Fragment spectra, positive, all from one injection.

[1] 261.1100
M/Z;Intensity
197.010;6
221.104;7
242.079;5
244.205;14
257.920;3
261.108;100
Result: Tentative composition C13H18NaO4+. Another ion of the same compound would help confirm this. RT = 124 s

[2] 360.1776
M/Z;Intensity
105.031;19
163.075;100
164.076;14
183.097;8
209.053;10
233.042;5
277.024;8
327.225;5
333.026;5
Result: [M+NH4]+ of C20H22O5; probably Di(propylene glycol) dibenzoate, CC(COCC(C)OC(=O)c1ccccc1)OC(=O)c1ccccc1 or a near isomer. Class: Benzene and substituted derivatives. This scan alone may not settle the call. (p = 0.79). RT = 125 s.
Chance of each structure for C20H22O5 [M+NH4]+: 0.46 Di(propylene glycol) dibenzoate, CC(COCC(C)OC(=O)c1ccccc1)OC(=O)c1ccccc1; 0.19 2-(2-benzoyloxypropoxy)propyl benzoate, CC(COC(=O)c1ccccc1)OCC(C)OC(=O)c1ccccc1; 0.09 2-(1-benzoyloxypropan-2-yloxy)propyl benzoate, CC(COC(=O)c1ccccc1)OC(C)COC(=O)c1ccccc1; 0.08 3-(3-benzoyloxypropoxy)propyl benzoate, O=C(OCCCOCCCOC(=O)c1ccccc1)c1ccccc1; 0.18 none of these
Assigned peaks: 233.042 C12H9O5+; 163.075 C10H11O2+

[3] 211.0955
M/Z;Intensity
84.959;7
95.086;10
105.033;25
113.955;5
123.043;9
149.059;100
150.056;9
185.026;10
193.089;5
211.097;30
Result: [M+H]+ of C11H14O4, probably 2-(2-Hydroxyethoxy)ethyl benzoate, O=C(OCCOCCO)c1ccccc1. Class: Benzene and substituted derivatives. (p = 0.79). RT = 125 s.
Chance of each structure for C11H14O4 [M+H]+: 0.79 2-(2-Hydroxyethoxy)ethyl benzoate, O=C(OCCOCCO)c1ccccc1; 0.21 none of these
Assigned peaks: 211.097 precursor; 149.059 C9H9O2+ (piece *CCOC(=O)c1ccccc1); 123.043 C7H7O2+ (piece *OC(=O)c1ccccc1); 105.033 C7H5O+ benzoyl; 95.086 C7H11+

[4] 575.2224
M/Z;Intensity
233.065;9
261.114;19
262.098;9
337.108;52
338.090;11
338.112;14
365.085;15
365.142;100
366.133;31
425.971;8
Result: Ion C31H36NaO9+, likely [M+Na]+ of C31H36O9; structure open. This scan alone may not settle the call. (p = 0.74). RT = 126 s.
Assigned peaks: 365.142 C22H21O5+; 261.114 C15H17O4+

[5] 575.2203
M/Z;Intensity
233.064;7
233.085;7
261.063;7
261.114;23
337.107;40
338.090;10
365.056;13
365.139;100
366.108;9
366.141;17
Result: Ion C31H36NaO9+, likely [M+Na]+ of C31H36O9; structure open. This scan alone may not settle the call. (p = 0.74). RT = 127 s.
Assigned peaks: 261.114 C15H17O4+; 261.063 C10H13O8+

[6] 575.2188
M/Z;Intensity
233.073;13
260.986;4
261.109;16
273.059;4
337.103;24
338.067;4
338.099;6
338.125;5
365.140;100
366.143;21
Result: Ion C31H36NaO9+, likely [M+Na]+ of C31H36O9; structure open. (p = 0.75). RT = 128 s.
Assigned peaks: 337.103 C18H18NaO5+; 261.109 C13H18NaO4+

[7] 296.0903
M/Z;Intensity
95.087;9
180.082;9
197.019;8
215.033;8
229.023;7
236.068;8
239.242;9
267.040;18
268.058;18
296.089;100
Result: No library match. Formula: undetermined. Mass differences fit C2H4 to 268.058, C2H4O2 to 236.068. By mass alone: 95.087 C7H11+. RT = 130 s

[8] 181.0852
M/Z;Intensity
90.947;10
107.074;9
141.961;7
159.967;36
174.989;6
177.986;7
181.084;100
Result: Tentative composition C10H13O3+. This scan alone may not settle the call. RT = 135 s

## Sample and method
Mass spectrometer: maXis
Sample metadata: run type: pooled QC; method: reverse phase C18, positive ESI, maXis II
Title: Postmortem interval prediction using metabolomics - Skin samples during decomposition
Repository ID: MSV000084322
